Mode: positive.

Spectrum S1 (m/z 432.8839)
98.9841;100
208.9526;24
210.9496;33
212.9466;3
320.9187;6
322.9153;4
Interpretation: Reads as inorganic or metal-containing ion. Confidence 0.80. RT 1.2 min.

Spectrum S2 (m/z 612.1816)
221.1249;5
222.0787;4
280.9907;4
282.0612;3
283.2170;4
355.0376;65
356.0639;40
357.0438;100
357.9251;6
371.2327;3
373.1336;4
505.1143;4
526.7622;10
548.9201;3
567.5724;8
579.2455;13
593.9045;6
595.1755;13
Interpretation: Reads as siloxane background ion. This scan alone may not settle the call. Confidence 0.87. RT 1.9 min.

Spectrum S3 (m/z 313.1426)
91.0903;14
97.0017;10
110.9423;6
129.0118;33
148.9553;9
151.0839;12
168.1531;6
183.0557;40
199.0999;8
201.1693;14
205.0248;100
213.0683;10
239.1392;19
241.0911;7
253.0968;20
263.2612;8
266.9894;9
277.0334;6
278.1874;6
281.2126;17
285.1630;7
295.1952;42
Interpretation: Tentative composition C19H21O4+. This scan alone may not settle the call. RT 2.0 min.

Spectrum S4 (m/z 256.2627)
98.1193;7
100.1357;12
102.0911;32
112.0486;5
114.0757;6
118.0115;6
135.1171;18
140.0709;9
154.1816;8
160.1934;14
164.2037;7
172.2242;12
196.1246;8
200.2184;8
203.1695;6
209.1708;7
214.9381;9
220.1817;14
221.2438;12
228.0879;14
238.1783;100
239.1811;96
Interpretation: Tentative composition C16H34NO+. This scan alone may not settle the call. RT 1.2 min.

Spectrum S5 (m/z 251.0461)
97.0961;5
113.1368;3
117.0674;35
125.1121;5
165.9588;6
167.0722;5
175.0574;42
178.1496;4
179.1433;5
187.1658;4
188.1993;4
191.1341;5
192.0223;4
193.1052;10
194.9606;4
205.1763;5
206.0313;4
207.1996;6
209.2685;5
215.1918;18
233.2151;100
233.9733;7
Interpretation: Reads as inorganic or metal-containing ion. This scan alone may not settle the call. Confidence 0.78. RT 1.5 min.

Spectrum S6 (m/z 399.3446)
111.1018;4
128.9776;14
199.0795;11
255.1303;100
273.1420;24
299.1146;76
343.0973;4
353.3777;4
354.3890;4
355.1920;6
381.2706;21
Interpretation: Ion formula C24H47O4+; adduct and structure open. This scan alone may not settle the call. Some main peaks are unassigned, so the spectrum may be mixed. RT 2.1 min.

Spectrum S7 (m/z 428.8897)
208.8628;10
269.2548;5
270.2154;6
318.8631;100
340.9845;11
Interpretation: Ion formula C9H16Cl6O4P+; adduct and structure open. This scan alone may not settle the call. RT 1.4 min.

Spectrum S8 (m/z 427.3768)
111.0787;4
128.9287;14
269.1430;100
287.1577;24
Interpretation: Ion formula C26H51O4+; adduct and structure open. This scan alone may not settle the call. Some main peaks are unassigned, so the spectrum may be mixed. RT 1.4 min.

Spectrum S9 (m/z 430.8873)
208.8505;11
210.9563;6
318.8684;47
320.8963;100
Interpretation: Reads as inorganic or metal-containing ion. This scan alone may not settle the call. Confidence 0.77. RT 2.3 min.

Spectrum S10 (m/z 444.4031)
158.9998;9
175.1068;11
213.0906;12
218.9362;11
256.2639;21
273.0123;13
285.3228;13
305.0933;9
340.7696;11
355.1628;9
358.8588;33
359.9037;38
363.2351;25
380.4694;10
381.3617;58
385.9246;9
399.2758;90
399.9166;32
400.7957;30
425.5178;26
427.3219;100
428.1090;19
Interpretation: Tentative composition C26H54NO4+. This scan alone may not settle the call. Some main peaks are unassigned, so the spectrum may be mixed. RT 2.1 min.

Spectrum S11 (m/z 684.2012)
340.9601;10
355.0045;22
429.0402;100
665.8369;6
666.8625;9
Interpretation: Reads as siloxane background ion. This scan alone may not settle the call. Confidence 0.93. RT 1.8 min.

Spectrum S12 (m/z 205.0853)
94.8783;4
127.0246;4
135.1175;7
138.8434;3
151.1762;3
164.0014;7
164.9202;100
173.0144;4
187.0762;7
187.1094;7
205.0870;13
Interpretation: Reads as inorganic or metal-containing ion. This scan alone may not settle the call. Confidence 0.78. RT 2.0 min.

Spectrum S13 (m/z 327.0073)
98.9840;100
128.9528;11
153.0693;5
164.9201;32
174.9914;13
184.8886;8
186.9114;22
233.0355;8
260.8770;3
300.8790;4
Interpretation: Tentative composition C9H19Cl3O4P+. Likely class: Organic phosphoric acids and derivatives. Confidence 0.57. RT 2.0 min.
Candidates for C9H18Cl3O4P [M+H]+, with the chance of each: Tris(1-chloro-2-propyl)phosphate, CC(CCl)OP(=O)(OC(C)CCl)OC(C)CCl, p=0.20; something else, p=0.80

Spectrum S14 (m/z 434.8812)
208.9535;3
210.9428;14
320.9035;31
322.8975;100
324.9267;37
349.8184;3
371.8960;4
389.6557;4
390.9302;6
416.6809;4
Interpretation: Reads as inorganic or metal-containing ion. Confidence 0.65. RT 1.8 min.

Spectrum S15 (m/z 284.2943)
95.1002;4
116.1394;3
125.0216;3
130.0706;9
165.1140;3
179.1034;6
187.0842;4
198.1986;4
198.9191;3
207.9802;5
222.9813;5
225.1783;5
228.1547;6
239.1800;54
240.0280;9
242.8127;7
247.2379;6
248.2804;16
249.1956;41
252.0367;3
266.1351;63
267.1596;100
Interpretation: Ion formula C18H38NO+; adduct and structure open. This scan alone may not settle the call. RT 2.3 min.

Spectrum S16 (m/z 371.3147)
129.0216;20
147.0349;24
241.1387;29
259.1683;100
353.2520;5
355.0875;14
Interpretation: Tentative composition C22H43O4+. This scan alone may not settle the call. Some main peaks are unassigned, so the spectrum may be mixed. RT 1.5 min.

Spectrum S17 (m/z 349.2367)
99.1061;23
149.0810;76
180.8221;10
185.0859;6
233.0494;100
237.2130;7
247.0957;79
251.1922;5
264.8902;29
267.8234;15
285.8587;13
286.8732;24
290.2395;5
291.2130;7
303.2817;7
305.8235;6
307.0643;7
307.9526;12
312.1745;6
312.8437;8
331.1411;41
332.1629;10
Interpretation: Tentative composition C21H33O4+. This scan alone may not settle the call. Some main peaks are unassigned, so the spectrum may be mixed. RT 2.1 min.

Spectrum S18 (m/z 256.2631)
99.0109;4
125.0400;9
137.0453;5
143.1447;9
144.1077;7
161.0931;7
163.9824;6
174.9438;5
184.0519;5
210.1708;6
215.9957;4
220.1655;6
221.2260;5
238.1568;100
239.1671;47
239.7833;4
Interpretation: Tentative composition C16H34NO+. This scan alone may not settle the call. RT 2.3 min.

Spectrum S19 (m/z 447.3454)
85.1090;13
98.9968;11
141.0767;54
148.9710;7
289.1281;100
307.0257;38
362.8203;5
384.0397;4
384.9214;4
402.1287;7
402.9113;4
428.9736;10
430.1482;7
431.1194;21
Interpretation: Tentative composition C28H47O4+. This scan alone may not settle the call. Some main peaks are unassigned, so the spectrum may be mixed. RT 1.3 min.

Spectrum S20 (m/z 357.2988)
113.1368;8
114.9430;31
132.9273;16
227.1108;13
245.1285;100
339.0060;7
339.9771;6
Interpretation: Ion formula C21H41O4+; adduct and structure open. This scan alone may not settle the call. Some main peaks are unassigned, so the spectrum may be mixed. RT 1.3 min.

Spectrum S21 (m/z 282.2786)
95.0854;10 (C7H11+)
97.1011;16 (C7H13+)
100.0755;7 (C5H10NO+)
109.1010;9 (C8H13+)
111.0802;6 (C7H11O+)
111.1167;11 (C8H15+)
114.0911;13 (C6H12NO+)
121.1010;9 (C9H13+)
123.1166;6 (C9H15+)
125.0958;6 (C8H13O+)
128.1067;10 (C7H14NO+)
135.1166;13 (C10H15+)
139.1114;5 (C9H15O+)
142.1223;7 (C8H16NO+)
149.1322;12 (C11H17+)
156.1379;6 (C9H18NO+)
163.1478;8
170.1536;4 (C10H20NO+)
177.1634;5
247.2415;38 (C18H31+ (loss of H2O + NH3))
265.2520;33 (C18H33O+ (loss of NH3))
282.2786;100 (precursor)
Interpretation: A weak lead: FA 18:1 amide, C18H35NO, [M+H]+. Confidence 0.53. RT 2.2 min.

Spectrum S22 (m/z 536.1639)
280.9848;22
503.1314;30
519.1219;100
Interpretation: Reads as siloxane background ion. This scan alone may not settle the call. Confidence 0.93. RT 1.5 min.

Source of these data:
Organism or sample type: Mus musculus
Acquired on: LTQ Orbitrap Velos
Extract: MPLEx chloroform/methanol, lipid phase
Strain: C57BL/6J
Method: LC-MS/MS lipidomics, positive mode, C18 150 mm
Material: brain cortex
Treatment: wild-type West Nile virus
Time: 6 days
Study: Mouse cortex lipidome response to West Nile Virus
Keywords: omics, lipidomics, WNV
